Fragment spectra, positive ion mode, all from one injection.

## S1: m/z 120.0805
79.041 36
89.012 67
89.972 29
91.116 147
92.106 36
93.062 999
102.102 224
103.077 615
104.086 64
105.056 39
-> Tentative composition C8H10N+. A better scan would help confirm this. Much of the strong signal is not assigned to this ion. Eluted at 496 s.

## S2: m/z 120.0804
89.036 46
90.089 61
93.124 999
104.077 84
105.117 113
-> Tentative composition C8H10N+. A better scan would help confirm this. Much of the strong signal is not assigned to this ion. Eluted at 497 s.

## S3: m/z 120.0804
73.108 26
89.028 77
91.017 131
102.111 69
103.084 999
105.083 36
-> Tentative composition C8H10N+. A better scan would help confirm this. Much of the strong signal is not assigned to this ion. Eluted at 480 s.

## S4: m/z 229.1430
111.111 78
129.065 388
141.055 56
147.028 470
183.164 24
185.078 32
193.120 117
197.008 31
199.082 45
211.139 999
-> Tentative composition C12H21O4+. A better scan would help confirm this. Much of the strong signal is not assigned to this ion. Eluted at 493 s.

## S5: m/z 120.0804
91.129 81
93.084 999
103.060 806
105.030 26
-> Tentative composition C8H10N+. A better scan would help confirm this. Much of the strong signal is not assigned to this ion. Eluted at 484 s.

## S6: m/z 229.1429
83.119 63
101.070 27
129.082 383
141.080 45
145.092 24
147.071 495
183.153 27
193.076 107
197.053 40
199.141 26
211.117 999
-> Tentative composition C12H21O4+. A better scan would help confirm this. Much of the strong signal is not assigned to this ion. Eluted at 494 s.

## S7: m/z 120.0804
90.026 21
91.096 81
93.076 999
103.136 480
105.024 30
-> Tentative composition C8H10N+. A better scan would help confirm this. Much of the strong signal is not assigned to this ion. Eluted at 490 s.

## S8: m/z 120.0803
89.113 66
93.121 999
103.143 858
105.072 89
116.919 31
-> Tentative composition C8H10N+. A better scan would help confirm this. Much of the strong signal is not assigned to this ion. Eluted at 494 s.

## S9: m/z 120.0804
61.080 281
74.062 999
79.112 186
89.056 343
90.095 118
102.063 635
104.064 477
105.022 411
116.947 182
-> Tentative composition C8H10N+. A better scan would help confirm this. Much of the strong signal is not assigned to this ion. Eluted at 481 s.

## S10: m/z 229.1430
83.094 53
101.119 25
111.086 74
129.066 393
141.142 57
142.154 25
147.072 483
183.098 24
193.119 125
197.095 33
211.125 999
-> C12H21O4+; most likely C12H20O4 as [M+H]+. No structure assigned. Much of the strong signal is not assigned to this ion. Eluted at 478 s.

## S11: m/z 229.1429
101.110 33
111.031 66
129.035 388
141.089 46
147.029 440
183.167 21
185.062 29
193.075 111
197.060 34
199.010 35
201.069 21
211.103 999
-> Tentative composition C12H21O4+. A better scan would help confirm this. Much of the strong signal is not assigned to this ion. Eluted at 497 s.

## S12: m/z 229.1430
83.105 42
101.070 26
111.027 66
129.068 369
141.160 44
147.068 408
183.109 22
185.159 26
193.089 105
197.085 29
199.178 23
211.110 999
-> Tentative composition C12H21O4+. A better scan would help confirm this. Much of the strong signal is not assigned to this ion. Eluted at 492 s.

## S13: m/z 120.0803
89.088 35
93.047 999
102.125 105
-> Composition C8H10N+; not identified further. A better scan would help confirm this. Much of the strong signal is not assigned to this ion. Eluted at 477 s.

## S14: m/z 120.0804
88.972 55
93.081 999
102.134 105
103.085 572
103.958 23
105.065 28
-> Tentative composition C8H10N+. A better scan would help confirm this. Much of the strong signal is not assigned to this ion. Eluted at 493 s.

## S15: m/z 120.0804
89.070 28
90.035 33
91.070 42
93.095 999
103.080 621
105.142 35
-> Tentative composition C8H10N+. A better scan would help confirm this. Much of the strong signal is not assigned to this ion. Eluted at 492 s.

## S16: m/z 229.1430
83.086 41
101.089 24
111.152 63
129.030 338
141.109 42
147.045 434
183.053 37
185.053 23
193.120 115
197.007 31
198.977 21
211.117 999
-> Tentative composition C12H21O4+. A better scan would help confirm this. Much of the strong signal is not assigned to this ion. Eluted at 492 s.

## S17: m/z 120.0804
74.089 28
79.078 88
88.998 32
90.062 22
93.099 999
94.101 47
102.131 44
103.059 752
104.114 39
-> Tentative composition C8H10N+. A better scan would help confirm this. Much of the strong signal is not assigned to this ion. Eluted at 488 s.

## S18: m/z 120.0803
74.054 120
89.046 117
91.100 155
92.074 97
94.111 45
102.054 279
103.055 999 C8H7+ (loss of NH3)
104.009 97
104.972 74
107.118 25
111.091 21
-> Tentative composition C8H10N+. A better scan would help confirm this. Eluted at 495 s.

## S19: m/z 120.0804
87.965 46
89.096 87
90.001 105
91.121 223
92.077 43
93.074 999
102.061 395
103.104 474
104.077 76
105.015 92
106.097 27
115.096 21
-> Tentative composition C8H10N+. A better scan would help confirm this. Much of the strong signal is not assigned to this ion. Eluted at 498 s.

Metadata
Species: Homo sapiens
Acquired on: LTQ Orbitrap Velos (Thermo Scientific)
Sample metadata: material: maternal plasma
Dataset: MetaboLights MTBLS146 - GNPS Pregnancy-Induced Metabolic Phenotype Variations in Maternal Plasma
